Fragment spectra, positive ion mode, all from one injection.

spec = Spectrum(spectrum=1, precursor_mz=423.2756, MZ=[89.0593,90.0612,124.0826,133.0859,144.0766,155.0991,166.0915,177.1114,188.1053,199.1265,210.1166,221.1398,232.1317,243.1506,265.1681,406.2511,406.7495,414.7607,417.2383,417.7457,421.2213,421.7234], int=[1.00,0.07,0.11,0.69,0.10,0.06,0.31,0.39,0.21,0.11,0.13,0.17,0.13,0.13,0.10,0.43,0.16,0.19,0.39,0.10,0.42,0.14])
Low-mass fragments fit 89.0593 C4H9O2+. Observed at 204 s.

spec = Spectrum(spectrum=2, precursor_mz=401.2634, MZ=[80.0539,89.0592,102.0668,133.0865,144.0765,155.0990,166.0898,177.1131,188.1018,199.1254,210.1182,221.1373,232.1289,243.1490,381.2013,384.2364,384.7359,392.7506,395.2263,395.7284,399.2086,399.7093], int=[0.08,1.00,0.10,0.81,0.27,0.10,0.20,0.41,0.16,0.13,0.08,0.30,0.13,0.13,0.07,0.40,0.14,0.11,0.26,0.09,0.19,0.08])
Tentative composition C20H37N2O6+. This scan alone may not settle the call. Observed at 202 s.
Peak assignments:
- 89.0592: C4H9O2+
- 221.1373: C10H21O5+
- 384.2364: C20H34NO6+ loss of NH3

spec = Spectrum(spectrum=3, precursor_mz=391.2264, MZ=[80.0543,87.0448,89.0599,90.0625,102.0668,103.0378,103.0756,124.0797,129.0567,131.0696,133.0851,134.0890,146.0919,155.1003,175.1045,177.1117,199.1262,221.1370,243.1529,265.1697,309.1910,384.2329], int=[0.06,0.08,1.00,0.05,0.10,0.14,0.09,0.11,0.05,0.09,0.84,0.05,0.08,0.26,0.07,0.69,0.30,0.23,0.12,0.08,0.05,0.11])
Probably not a sample metabolite as such: magnesium adduct ion, MgC14H36N2O7Na+. Observed at 203 s.

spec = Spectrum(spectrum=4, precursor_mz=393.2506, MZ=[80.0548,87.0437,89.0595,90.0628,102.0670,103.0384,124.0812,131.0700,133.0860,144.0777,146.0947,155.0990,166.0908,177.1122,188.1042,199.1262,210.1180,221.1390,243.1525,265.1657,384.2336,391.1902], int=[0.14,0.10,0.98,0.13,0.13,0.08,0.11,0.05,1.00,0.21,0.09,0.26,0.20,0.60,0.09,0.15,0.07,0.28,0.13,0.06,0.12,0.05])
Low-mass fragments fit 103.0384 C4H7O3+, 89.0595 C4H9O2+, 87.0437 C4H7O2+. Observed at 202 s.

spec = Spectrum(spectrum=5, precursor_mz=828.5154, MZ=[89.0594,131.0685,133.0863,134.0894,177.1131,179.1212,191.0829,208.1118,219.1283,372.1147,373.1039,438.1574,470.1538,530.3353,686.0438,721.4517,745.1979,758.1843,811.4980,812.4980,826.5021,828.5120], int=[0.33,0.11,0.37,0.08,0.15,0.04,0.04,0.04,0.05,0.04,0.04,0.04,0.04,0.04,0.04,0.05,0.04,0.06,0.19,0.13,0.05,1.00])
[M+NH4]+ of C36H74O19, probably OCCOCCOCCOCCOCCOCCOCCOCCOCCOCCOCCOCCOCCOCCOCCOCCOCCOCCO. Observed at 206 s.

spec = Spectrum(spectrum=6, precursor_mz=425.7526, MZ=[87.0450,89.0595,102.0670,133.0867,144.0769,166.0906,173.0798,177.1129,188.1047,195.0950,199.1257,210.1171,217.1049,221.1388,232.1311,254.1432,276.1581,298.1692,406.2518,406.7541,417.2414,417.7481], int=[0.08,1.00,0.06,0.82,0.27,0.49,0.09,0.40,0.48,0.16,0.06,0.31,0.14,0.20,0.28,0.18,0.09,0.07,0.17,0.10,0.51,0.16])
Low-mass fragments fit 89.0595 C4H9O2+. Observed at 206 s.

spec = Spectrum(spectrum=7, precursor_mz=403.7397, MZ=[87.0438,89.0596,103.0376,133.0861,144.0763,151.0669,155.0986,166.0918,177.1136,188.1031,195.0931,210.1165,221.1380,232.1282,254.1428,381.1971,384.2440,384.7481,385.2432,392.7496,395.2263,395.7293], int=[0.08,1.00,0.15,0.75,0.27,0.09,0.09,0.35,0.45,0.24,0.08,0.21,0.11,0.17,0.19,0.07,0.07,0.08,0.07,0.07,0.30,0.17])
Low-mass fragments fit 89.0596 C4H9O2+, 87.0438 C4H7O2+. Observed at 203 s.

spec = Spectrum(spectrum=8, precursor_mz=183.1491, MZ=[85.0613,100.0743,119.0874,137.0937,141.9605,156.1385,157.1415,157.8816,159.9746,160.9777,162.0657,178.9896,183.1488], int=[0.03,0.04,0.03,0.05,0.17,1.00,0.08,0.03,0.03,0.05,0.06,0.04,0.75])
Ion C10H19N2O+, likely [M+H]+ of C10H18N2O; structure open. This scan alone may not settle the call. Observed at 206 s.
Peak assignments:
- 156.1385: C9H18NO+ loss of HCN
- 183.1488: C10H19N2O+ precursor

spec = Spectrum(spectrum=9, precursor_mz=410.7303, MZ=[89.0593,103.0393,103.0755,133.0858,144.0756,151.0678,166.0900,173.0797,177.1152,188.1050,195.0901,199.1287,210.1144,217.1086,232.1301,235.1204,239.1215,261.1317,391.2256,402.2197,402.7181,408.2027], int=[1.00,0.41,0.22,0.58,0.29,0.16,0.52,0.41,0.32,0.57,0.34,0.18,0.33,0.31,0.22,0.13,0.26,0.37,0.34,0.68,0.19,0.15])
Low-mass fragments fit 144.0756 C5H10N3O2+, 103.0755 C5H11O2+, 103.0393 C4H7O3+, 89.0593 C4H9O2+. Observed at 203 s.

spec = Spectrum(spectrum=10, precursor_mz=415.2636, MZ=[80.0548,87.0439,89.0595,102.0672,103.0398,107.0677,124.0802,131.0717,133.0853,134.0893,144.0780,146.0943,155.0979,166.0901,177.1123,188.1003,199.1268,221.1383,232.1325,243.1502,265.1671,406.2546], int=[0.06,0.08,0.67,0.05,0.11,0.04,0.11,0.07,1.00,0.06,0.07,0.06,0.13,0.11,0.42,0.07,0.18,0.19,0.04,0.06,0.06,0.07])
Low-mass fragments fit 89.0595 C4H9O2+, 87.0439 C4H7O2+. Observed at 206 s.

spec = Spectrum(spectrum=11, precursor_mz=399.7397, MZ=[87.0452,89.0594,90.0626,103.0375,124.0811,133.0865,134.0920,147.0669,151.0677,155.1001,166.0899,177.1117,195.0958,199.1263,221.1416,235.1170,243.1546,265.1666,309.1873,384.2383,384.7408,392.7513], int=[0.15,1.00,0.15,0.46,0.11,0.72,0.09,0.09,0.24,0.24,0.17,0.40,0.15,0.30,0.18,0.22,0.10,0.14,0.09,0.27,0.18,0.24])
Low-mass fragments fit 89.0594 C4H9O2+. Observed at 204 s.

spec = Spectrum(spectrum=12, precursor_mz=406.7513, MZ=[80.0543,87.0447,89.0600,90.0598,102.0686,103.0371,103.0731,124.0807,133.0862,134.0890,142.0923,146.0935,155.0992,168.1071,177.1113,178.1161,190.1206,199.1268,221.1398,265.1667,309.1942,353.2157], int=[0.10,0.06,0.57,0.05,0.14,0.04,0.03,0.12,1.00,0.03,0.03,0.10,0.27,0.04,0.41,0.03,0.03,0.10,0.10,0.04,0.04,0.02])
Low-mass fragments fit 89.0600 C4H9O2+, 87.0447 C4H7O2+. Observed at 206 s.

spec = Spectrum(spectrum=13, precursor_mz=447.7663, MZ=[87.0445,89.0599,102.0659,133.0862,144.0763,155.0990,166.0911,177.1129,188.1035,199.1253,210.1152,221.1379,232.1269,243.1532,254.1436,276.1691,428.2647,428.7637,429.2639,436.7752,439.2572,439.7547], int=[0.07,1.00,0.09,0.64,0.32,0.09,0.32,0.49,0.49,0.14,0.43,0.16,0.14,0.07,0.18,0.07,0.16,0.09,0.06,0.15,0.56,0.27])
Low-mass fragments fit 89.0599 C4H9O2+, 87.0445 C4H7O2+. Observed at 207 s.

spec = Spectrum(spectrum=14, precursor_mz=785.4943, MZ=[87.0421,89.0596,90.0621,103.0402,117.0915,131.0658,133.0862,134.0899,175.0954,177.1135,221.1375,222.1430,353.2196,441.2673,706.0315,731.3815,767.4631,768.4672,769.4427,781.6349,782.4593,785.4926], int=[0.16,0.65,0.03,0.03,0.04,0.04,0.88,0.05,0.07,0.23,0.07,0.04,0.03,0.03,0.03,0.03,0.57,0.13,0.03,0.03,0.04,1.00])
Tentative composition C34H74NO18+. The selected precursor is its M+1 isotope peak. Observed at 203 s.

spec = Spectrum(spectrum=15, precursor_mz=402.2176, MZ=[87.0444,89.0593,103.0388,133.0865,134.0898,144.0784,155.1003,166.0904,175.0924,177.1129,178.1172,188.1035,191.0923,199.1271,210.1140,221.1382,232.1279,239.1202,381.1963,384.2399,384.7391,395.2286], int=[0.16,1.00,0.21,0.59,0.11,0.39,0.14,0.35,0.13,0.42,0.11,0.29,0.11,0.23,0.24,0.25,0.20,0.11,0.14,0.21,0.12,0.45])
Probably not a sample metabolite as such: magnesium adduct ion, MgC12H34N4O9+. Observed at 203 s.

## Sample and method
Source: Homo sapiens
MS platform: maXis
Study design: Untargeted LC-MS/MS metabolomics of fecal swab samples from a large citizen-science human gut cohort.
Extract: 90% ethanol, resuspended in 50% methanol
Clinical group: healthy
Material: feces
Dataset: AmericanGut3K dataset
